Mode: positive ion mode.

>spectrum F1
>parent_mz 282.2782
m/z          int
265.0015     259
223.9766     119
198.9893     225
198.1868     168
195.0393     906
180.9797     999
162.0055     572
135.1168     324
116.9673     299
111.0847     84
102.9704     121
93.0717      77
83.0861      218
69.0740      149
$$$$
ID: By mass alone: 83.0861 C6H11+. Eluted at 10.7 min.

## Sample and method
Sample origin: Mus musculus
Method: positive ion mode
Material: Retina
Genotype: db/m control
Health: control
Dataset: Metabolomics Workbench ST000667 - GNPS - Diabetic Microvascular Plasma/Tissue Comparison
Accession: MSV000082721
